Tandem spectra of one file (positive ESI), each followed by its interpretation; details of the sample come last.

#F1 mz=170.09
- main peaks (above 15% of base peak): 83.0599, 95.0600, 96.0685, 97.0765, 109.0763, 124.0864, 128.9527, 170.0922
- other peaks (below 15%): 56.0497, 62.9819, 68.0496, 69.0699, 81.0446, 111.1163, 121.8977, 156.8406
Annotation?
Fragments with one fitting formula: 124.0864 C6H10N3+, 83.0599 C4H7N2+, 56.0497 C3H6N+. RT = 1051 s

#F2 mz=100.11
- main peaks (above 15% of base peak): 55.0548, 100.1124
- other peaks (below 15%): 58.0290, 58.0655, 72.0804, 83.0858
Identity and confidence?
Fragments with one fitting formula: 72.0804 C4H10N+. RT = 1031 s

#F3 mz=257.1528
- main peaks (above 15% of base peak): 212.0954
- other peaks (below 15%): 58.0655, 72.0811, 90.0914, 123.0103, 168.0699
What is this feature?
Fragments with one fitting formula: 90.0914 C4H12NO+, 72.0811 C4H10N+, 58.0655 C3H8N+. RT = 1052 s

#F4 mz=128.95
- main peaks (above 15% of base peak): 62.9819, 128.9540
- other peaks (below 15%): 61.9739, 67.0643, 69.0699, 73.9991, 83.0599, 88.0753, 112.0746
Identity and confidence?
Unassigned. RT = 1049 s

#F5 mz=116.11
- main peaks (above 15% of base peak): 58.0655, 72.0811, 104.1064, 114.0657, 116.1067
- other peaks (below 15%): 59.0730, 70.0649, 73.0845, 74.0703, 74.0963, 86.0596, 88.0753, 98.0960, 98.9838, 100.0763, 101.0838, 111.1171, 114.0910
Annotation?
Unknown. RT = 1036 s

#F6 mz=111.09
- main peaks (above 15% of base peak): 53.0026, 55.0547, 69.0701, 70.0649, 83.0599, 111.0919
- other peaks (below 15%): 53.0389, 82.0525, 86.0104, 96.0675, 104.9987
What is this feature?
Fragments with one fitting formula: 83.0599 C4H7N2+, 70.0649 C4H8N+, 69.0701 C5H9+. Commonly read as 70.0649 (proline immonium), though other structures fit. RT = 1026 s

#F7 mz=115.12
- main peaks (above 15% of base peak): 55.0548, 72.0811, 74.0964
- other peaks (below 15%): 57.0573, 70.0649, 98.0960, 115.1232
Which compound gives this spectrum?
No annotation. RT = 1029 s

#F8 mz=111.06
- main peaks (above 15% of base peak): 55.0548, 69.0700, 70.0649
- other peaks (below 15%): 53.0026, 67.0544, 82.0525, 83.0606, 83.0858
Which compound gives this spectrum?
Not annotated. RT = 1046 s

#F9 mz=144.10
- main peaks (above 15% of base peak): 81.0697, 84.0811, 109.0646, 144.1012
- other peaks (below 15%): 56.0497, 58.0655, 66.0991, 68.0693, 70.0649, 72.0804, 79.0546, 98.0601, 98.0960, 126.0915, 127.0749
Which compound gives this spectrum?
Fragments with one fitting formula: 98.0960 C6H12N+, 98.0601 C5H8NO+, 81.0697 C6H9+, 72.0804 C4H10N+, 70.0649 C4H8N+. RT = 1028 s

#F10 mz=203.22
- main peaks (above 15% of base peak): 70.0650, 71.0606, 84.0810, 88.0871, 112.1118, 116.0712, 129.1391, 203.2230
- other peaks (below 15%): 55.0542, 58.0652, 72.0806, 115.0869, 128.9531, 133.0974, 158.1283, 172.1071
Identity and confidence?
No annotation. RT = 1028 s

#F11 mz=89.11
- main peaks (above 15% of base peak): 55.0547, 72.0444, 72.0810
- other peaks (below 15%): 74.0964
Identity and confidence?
No annotation. RT = 1046 s

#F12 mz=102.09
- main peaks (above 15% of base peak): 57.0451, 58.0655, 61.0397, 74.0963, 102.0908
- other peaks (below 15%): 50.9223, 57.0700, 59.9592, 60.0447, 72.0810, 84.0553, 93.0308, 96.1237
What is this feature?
Fragments with one fitting formula: 74.0963 C4H12N+, 60.0447 C2H6NO+, 58.0655 C3H8N+, 57.0700 C4H9+, 57.0451 C2H5N2+. RT = 1038 s

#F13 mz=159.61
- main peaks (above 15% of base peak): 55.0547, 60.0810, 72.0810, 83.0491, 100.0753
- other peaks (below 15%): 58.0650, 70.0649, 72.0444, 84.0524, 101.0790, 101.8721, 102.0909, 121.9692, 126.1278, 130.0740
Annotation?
Unknown. RT = 1028 s

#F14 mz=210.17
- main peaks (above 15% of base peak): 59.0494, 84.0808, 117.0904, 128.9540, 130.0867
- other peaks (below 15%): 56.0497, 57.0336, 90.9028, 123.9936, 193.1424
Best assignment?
No annotation. RT = 1034 s

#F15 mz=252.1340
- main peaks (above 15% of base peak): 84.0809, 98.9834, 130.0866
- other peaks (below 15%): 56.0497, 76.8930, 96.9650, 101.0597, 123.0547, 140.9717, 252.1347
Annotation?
Fragments with one fitting formula: 130.0866 C6H12NO2+, 101.0597 C5H9O2+, 84.0809 C5H10N+. Commonly read as 84.0809 (lysine or pipecolate immonium), though other structures fit. RT = 1039 s

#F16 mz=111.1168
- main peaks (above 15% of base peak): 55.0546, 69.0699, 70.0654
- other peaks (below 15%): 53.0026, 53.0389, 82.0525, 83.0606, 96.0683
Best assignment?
Fragments with one fitting formula: 69.0699 C5H9+, 55.0546 C4H7+. RT = 1054 s

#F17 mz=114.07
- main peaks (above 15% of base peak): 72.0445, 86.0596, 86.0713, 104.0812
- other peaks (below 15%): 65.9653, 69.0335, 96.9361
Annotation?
Unknown. RT = 1032 s

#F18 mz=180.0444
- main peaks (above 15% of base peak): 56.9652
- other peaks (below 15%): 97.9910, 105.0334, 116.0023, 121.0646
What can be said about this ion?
Reads as calcium adduct ion (CaC6H10N3O+). Estimated probability 0.90. RT = 1049 s

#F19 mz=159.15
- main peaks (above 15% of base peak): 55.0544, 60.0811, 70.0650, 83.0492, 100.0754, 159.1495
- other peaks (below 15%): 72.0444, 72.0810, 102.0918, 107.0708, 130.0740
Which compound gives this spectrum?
Fragments with one fitting formula: 100.0754 C5H10NO+, 72.0444 C3H6NO+, 70.0650 C4H8N+, 60.0811 C3H10N+, 55.0544 C4H7+. Commonly read as 70.0650 (proline immonium), though other structures fit. RT = 1038 s

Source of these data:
Species: Homo sapiens
Mass spectrometer: Q Exactive
Method: pHILIC, Q Exactive, positive mode MS/MS
Material: urine
Extract: chloroform/methanol/water (1:3:1)
Smoking: ExSmoker
Clinical group: resistant hypertension patients
Study: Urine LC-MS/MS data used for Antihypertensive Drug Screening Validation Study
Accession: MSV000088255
